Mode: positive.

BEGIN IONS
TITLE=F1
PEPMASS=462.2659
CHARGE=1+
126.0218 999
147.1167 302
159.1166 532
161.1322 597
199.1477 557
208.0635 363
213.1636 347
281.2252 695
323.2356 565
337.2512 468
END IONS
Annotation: Ion formula probably C26H40NO4S+. Observed at 10.0 min.
Fragment ions: 126.0218: C2H8NO3S+ | 147.1167: C11H15+ | 159.1166: C12H15+ | 161.1322: C12H17+ | 199.1477: C15H19+ | 208.0635: C7H14NO4S+ | 213.1636: C16H21+

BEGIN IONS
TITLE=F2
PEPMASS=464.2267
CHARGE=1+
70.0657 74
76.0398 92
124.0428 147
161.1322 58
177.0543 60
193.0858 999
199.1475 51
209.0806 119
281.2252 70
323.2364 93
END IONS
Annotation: Ion formula probably C24H34NO8+. Observed at 10.2 min.
Fragment ions: 161.1322: C12H17+ | 177.0543: C10H9O3+ | 193.0858: C11H13O3+ | 199.1475: C15H19+ | 209.0806: C11H13O4+ | 281.2252: C21H29+ | 323.2364: C23H31O+

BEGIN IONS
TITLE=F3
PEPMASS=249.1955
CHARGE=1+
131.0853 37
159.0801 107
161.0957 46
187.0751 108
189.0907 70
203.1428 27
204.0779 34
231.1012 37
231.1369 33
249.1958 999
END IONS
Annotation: Small ions: 131.0853 C10H11+. Observed at 10.1 min.

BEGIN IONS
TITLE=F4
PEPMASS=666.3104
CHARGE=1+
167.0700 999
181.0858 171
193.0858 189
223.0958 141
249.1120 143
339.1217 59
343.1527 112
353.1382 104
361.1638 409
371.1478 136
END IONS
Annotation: Ion C33H48NO13+, likely [M+NH4]+ of C33H44O13; structure open. Observed at 10.1 min.
Fragment ions: 167.0700: C9H11O3+ | 181.0858: C10H13O3+ | 193.0858: C11H13O3+ | 223.0958: C12H15O4+ | 249.1120: C14H17O4+ | 339.1217: C20H19O5+ | 343.1527: C20H23O5+ | 353.1382: C21H21O5+ | 361.1638: C20H25O6+ | 371.1478: C21H23O6+

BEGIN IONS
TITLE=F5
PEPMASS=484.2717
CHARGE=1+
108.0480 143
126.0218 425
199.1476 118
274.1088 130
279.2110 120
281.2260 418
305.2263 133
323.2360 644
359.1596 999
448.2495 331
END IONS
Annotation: The ion is C25H42NO6S+. Likely class: Steroids and steroid derivatives. Observed at 10.1 min.
Fragment ions: 108.0480: C3H10NOS+ | 126.0218: C2H8NO3S+ | 199.1476: C15H19+ | 281.2260: C21H29+ | 305.2263: C23H29+ | 323.2360: C23H31O+

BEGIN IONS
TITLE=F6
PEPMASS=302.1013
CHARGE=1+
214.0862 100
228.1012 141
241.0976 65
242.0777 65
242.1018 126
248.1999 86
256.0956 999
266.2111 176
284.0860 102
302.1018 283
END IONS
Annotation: Ion C16H16NO5+, likely [M+H]+ of C16H15NO5; structure open. Observed at 10.0 min.

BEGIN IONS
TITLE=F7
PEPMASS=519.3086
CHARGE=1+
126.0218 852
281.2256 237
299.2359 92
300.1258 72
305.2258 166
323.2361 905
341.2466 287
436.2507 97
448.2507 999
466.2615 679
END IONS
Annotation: Ion C25H47N2O7S+, likely [M+NH4]+ of C25H43NO7S; structure open. Observed at 10.0 min.
Structure candidates for C25H43NO7S [M+NH4]+, most likely first: 0.10 CC(CC(=O)NCCS(=O)(=O)O)C1CCC2C3C(O)C(O)C4CC(O)CCC4(C)C3CCC12C (in silico) | 0.08 CC(CC(=O)NCCS(=O)(=O)O)C1CCC2C3C(O)CC4CC(O)CCC4(C)C3CC(O)C12C | 0.82 not listed
Fragment ions: 126.0218: C2H8NO3S+ | 281.2256: C21H29+ | 300.1258: C14H22NO4S+ | 341.2466: C23H33O2+ | 436.2507: C24H38NO4S+ | 448.2507: C25H38NO4S+ | 466.2615: C25H40NO5S+

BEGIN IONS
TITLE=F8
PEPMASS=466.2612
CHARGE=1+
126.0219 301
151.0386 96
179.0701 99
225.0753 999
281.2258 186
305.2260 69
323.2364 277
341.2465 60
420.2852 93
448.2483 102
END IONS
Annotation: Ion formula probably C25H40NO5S+. Observed at 10.1 min.
Fragment ions: 126.0219: C2H8NO3S+ | 151.0386: C8H7O3+ | 179.0701: C10H11O3+ | 225.0753: C11H13O5+ | 281.2258: C21H29+ | 305.2260: C23H29+ | 323.2364: C23H31O+ | 341.2465: C23H33O2+

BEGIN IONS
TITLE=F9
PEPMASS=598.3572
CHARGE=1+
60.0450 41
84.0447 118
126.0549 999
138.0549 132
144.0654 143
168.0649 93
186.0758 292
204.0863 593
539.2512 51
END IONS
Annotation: Ion formula probably C31H52NO10+. Observed at 10.2 min.
Fragment ions: 60.0450: C2H6NO+ | 84.0447: C4H6NO+ | 126.0549: C6H8NO2+ | 138.0549: C7H8NO2+ | 144.0654: C6H10NO3+ | 168.0649: C8H10NO3+ | 186.0758: C8H12NO4+ | 204.0863: C8H14NO5+

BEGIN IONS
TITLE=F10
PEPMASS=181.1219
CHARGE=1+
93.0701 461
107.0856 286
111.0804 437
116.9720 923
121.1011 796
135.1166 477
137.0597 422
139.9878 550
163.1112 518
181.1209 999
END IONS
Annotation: Ion C11H17O2+, likely [M+H]+ of C11H16O2; structure open. Observed at 10.2 min.
Fragment ions: 93.0701: C7H9+ | 107.0856: C8H11+ | 111.0804: C7H11O+ | 121.1011: C9H13+ | 135.1166: C10H15+ | 137.0597: C8H9O2+ | 163.1112: C11H15O+ | 181.1209: C11H17O2+ (precursor)

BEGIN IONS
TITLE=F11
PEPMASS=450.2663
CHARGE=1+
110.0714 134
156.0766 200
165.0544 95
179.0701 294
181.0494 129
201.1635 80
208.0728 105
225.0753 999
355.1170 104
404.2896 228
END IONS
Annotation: Small ions: 156.0766 C6H10N3O2+, 110.0714 C5H8N3+. Observed at 10.0 min.

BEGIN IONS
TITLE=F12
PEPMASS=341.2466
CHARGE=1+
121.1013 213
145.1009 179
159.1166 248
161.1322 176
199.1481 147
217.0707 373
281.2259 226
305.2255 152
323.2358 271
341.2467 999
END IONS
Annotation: Losses from the precursor: H2O to 323.2358, 2 H2O to 305.2255, C2H4O2 to 281.2259. Small ions: 161.1322 C12H17+, 159.1166 C12H15+, 145.1009 C11H13+, 121.1013 C9H13+. Observed at 10.1 min.

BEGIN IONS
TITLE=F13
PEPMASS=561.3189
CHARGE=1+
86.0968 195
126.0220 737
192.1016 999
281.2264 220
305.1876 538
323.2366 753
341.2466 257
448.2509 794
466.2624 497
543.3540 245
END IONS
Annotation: Ion formula probably C27H49N2O8S+. Observed at 10.0 min.
Fragment ions: 86.0968: C5H12N+ | 126.0220: C2H8NO3S+ | 192.1016: C11H14NO2+ | 281.2264: C21H29+ | 323.2366: C15H35N2O3S+ | 448.2509: C25H38NO4S+ | 466.2624: C25H40NO5S+

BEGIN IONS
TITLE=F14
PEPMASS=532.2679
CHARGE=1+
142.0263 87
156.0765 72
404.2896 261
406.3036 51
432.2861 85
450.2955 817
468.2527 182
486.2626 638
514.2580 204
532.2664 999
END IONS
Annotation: Losses from the precursor: H2O to 514.2580, CH2O2 to 486.2626, CH2O2 + H2O to 468.2527. Small ions: 156.0765 C6H10N3O2+. Tentative formulas, best first: C24H42N3O8S+ 0.44. Observed at 10.1 min.

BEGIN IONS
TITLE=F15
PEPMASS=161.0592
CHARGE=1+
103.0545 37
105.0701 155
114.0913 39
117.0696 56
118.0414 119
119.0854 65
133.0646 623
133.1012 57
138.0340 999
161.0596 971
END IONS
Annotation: Losses from the precursor: CO to 133.0646. Small ions: 117.0696 C9H9+, 105.0701 C8H9+. Observed at 10.0 min.

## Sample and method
Species: Mus musculus
Study design: Study of the effect of hyperoside (hyperin) on lipid metabolism in high-fat diet fed mice, using a multi-omics strategy including metabolomics, transcriptomics and gut flora analysis.
Treatment: high-fat diet
Project: The effect of Hyperoside in High-fat Fed mus on Metabolism
Accession: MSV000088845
